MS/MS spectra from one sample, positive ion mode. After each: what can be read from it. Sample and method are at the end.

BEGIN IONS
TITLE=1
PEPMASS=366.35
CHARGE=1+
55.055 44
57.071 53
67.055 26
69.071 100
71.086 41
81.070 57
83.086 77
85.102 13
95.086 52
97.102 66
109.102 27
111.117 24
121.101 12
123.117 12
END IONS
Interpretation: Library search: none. No formula scored well. Fragments with one fitting formula: 123.117 C9H15+, 111.117 C8H15+, 109.102 C8H13+, 97.102 C7H13+, 95.086 C7H11+, 85.102 C6H13+, 83.086 C6H11+, 81.070 C6H9+, 71.086 C5H11+, 69.071 C5H9+, 67.055 C5H7+. Eluted at 7.2 min.

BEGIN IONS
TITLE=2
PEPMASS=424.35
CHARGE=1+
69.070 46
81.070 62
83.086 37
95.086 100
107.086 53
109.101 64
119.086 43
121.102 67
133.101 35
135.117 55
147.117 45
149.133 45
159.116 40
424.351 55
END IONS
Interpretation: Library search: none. No formula scored well. Fragments with one fitting formula: 149.133 C11H17+, 147.117 C11H15+, 135.117 C10H15+, 133.101 C10H13+, 119.086 C9H11+, 109.101 C8H13+, 107.086 C8H11+, 95.086 C7H11+, 83.086 C6H11+, 81.070 C6H9+, 69.070 C5H9+. Eluted at 7.2 min.

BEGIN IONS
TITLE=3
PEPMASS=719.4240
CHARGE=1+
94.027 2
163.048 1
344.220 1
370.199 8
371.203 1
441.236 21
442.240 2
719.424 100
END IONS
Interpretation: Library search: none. No formula scored well. Eluted at 7.3 min.

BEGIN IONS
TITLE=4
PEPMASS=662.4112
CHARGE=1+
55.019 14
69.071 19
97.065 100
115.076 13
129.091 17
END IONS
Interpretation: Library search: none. No formula scored well. Fragments with one fitting formula: 129.091 C7H13O2+, 115.076 C6H11O2+, 97.065 C6H9O+, 69.071 C5H9+. Eluted at 7.4 min.

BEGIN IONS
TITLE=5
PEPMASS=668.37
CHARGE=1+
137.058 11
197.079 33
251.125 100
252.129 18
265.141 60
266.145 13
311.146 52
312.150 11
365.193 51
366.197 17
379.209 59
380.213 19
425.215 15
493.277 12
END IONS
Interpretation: Ion formula probably C33H56NaO12+. Class: Carboxylic acids and derivatives. The selected precursor is its M+1 isotope peak. (p = 0.73). Eluted at 7.4 min.

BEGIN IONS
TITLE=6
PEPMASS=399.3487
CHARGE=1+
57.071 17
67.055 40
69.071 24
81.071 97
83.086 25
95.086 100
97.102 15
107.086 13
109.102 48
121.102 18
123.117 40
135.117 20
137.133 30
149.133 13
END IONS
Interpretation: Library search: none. No formula scored well. Fragments with one fitting formula: 149.133 C11H17+, 137.133 C10H17+, 135.117 C10H15+, 123.117 C9H15+, 107.086 C8H11+. Eluted at 7.4 min.

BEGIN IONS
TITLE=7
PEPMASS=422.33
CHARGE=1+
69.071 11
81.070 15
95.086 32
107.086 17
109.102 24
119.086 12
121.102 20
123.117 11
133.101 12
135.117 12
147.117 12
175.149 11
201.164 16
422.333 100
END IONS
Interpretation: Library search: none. No formula scored well. Fragments with one fitting formula: 147.117 C11H15+, 135.117 C10H15+, 133.101 C10H13+, 123.117 C9H15+, 119.086 C9H11+, 109.102 C8H13+, 107.086 C8H11+, 95.086 C7H11+, 81.070 C6H9+. Eluted at 7.4 min.

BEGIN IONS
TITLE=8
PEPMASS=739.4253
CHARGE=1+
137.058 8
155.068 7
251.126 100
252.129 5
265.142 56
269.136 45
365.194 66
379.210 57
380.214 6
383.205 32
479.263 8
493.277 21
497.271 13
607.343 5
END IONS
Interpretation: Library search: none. No formula scored well. Eluted at 7.4 min.

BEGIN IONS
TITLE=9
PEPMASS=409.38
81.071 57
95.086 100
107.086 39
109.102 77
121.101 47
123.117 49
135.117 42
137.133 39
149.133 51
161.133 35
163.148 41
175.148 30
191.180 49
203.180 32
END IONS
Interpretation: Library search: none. No formula scored well. Fragments with one fitting formula: 163.148 C12H19+, 161.133 C12H17+, 149.133 C11H17+, 137.133 C10H17+, 135.117 C10H15+, 123.117 C9H15+, 109.102 C8H13+, 107.086 C8H11+, 95.086 C7H11+, 81.071 C6H9+. Eluted at 7.4 min.

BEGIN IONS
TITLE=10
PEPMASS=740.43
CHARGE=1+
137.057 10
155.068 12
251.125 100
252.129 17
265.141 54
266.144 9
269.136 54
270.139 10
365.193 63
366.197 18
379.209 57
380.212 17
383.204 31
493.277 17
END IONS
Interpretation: Ion formula probably C37H64NaO13+. The selected precursor is its M+1 isotope peak. (p = 0.69). Eluted at 7.5 min.

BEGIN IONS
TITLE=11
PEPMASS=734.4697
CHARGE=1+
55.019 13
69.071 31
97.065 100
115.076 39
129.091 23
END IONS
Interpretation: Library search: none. No formula scored well. Fragments with one fitting formula: 129.091 C7H13O2+, 115.076 C6H11O2+, 97.065 C6H9O+, 69.071 C5H9+. Eluted at 7.5 min.

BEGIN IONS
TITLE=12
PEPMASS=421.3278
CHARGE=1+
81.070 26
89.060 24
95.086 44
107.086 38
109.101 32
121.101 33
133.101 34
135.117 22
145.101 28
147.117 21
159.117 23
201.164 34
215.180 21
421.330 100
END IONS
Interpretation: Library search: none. No formula scored well. Fragments with one fitting formula: 159.117 C12H15+, 147.117 C11H15+, 145.101 C11H13+, 135.117 C10H15+, 133.101 C10H13+, 109.101 C8H13+, 107.086 C8H11+, 95.086 C7H11+, 89.060 C4H9O2+, 81.070 C6H9+. Eluted at 7.5 min.

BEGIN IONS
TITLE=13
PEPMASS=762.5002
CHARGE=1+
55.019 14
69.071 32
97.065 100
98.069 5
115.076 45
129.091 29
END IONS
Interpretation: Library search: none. No formula scored well. Fragments with one fitting formula: 129.091 C7H13O2+, 115.076 C6H11O2+, 97.065 C6H9O+, 69.071 C5H9+. Eluted at 7.5 min.

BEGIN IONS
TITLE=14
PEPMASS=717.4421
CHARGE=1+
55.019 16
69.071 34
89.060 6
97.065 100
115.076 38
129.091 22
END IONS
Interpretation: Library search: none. No formula scored well. Fragments with one fitting formula: 129.091 C7H13O2+, 115.076 C6H11O2+, 97.065 C6H9O+, 89.060 C4H9O2+, 69.071 C5H9+. Eluted at 7.5 min.

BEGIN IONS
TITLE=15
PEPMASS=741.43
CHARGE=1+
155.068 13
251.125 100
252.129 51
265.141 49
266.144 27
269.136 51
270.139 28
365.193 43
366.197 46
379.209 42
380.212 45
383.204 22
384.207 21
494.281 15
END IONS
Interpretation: C37H64NaO13+; most likely C37H64O13 as [M+Na]+. No structure assigned. The selected precursor is its M+2 isotope peak. (p = 0.81). Eluted at 7.5 min.

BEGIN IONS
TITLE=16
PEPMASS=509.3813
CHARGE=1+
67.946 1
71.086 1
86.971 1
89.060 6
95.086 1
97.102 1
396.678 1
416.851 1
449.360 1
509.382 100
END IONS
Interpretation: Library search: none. No formula scored well. Fragments with one fitting formula: 97.102 C7H13+, 95.086 C7H11+, 89.060 C4H9O2+, 71.086 C5H11+. Eluted at 7.5 min.

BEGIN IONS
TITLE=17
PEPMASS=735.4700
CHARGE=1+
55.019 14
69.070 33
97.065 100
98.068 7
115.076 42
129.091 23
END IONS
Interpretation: Ion formula probably C37H68NO13+. The selected precursor is its M+1 isotope peak. (p = 0.73). Eluted at 7.5 min.

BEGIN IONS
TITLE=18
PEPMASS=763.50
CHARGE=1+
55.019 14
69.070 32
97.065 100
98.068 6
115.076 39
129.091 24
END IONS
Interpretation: Ion formula probably C39H72NO13+. The selected precursor is its M+1 isotope peak. (p = 0.67). Eluted at 7.5 min.

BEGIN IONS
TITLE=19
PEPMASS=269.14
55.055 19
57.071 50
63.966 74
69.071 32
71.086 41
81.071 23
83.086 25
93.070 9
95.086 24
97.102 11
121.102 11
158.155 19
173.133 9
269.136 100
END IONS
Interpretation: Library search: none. No formula scored well. Fragments with one fitting formula: 97.102 C7H13+, 95.086 C7H11+, 93.070 C7H9+, 83.086 C6H11+, 81.071 C6H9+, 69.071 C5H9+. Eluted at 7.5 min.

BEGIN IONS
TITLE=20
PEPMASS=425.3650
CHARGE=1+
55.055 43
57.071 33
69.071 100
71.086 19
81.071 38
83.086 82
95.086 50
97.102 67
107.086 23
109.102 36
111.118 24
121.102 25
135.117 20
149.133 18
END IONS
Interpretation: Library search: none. No formula scored well. Fragments with one fitting formula: 149.133 C11H17+, 135.117 C10H15+, 111.118 C8H15+, 109.102 C8H13+, 107.086 C8H11+, 97.102 C7H13+, 95.086 C7H11+. Eluted at 7.5 min.

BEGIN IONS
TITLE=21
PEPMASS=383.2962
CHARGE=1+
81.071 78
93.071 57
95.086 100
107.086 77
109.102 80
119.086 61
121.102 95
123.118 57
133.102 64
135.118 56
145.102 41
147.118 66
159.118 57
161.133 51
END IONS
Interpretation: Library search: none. No formula scored well. Fragments with one fitting formula: 159.118 C12H15+, 147.118 C11H15+, 145.102 C11H13+, 133.102 C10H13+, 123.118 C9H15+. Eluted at 7.5 min.

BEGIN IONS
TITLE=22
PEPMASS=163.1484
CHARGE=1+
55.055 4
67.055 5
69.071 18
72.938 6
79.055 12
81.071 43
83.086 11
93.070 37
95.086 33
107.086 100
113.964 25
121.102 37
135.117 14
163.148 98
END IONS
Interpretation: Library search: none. No formula scored well. Fragments with one fitting formula: 135.117 C10H15+, 107.086 C8H11+, 95.086 C7H11+, 93.070 C7H9+, 83.086 C6H11+, 81.071 C6H9+, 79.055 C6H7+, 69.071 C5H9+. Eluted at 7.6 min.

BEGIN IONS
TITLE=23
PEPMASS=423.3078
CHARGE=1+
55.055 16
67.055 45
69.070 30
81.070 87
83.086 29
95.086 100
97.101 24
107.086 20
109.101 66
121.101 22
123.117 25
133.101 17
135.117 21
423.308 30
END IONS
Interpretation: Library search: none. No formula scored well. Fragments with one fitting formula: 135.117 C10H15+, 133.101 C10H13+, 123.117 C9H15+, 109.101 C8H13+, 107.086 C8H11+, 97.101 C7H13+, 95.086 C7H11+, 83.086 C6H11+, 81.070 C6H9+, 69.070 C5H9+, 67.055 C5H7+, 55.055 C4H7+. Eluted at 7.7 min.

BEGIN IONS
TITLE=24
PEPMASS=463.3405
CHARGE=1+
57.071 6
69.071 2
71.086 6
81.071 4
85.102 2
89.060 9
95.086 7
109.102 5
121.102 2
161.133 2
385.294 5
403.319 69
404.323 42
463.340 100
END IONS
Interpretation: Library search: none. No formula scored well. Fragments with one fitting formula: 109.102 C8H13+, 95.086 C7H11+, 89.060 C4H9O2+. Eluted at 7.7 min.

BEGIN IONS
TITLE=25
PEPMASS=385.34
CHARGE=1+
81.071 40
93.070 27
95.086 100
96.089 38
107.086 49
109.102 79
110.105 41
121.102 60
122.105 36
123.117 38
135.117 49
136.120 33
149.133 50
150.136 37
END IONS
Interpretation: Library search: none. No formula scored well. Fragments with one fitting formula: 149.133 C11H17+, 135.117 C10H15+, 123.117 C9H15+, 109.102 C8H13+, 107.086 C8H11+, 95.086 C7H11+, 93.070 C7H9+, 81.071 C6H9+. Eluted at 7.7 min.

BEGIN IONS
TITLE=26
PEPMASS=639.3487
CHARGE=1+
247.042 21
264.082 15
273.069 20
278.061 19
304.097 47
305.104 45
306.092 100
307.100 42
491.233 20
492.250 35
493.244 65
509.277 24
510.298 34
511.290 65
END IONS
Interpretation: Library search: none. No formula scored well. Eluted at 7.8 min.

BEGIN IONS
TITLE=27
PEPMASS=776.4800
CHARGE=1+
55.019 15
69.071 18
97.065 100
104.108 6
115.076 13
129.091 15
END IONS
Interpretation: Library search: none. No formula scored well. Fragments with one fitting formula: 129.091 C7H13O2+, 115.076 C6H11O2+, 104.108 C5H14NO+, 97.065 C6H9O+. Eluted at 7.8 min.

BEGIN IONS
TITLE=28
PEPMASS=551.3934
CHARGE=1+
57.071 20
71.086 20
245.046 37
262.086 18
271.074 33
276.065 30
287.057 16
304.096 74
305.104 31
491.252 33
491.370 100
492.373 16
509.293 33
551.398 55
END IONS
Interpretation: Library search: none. No formula scored well. Fragments with one fitting formula: 71.086 C5H11+. Eluted at 7.8 min.

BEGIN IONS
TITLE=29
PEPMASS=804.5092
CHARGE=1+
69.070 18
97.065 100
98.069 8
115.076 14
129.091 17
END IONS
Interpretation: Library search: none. No formula scored well. Fragments with one fitting formula: 129.091 C7H13O2+, 115.076 C6H11O2+, 97.065 C6H9O+, 69.070 C5H9+. Eluted at 7.8 min.

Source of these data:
Organism or sample type: Euphorbiaceae
MS platform: Q-Exactive Plus
Study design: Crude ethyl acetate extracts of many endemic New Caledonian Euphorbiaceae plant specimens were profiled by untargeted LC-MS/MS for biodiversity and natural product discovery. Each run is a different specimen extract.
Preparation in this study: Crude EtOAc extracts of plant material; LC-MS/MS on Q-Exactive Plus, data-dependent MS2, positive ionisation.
Material: plant crude extract
Extract: ethyl acetate
Method: Q-Exactive Plus, ddMS2, positive mode
Setting: New Caledonia
Data set: New Caledonian Euphorbiaceae part2
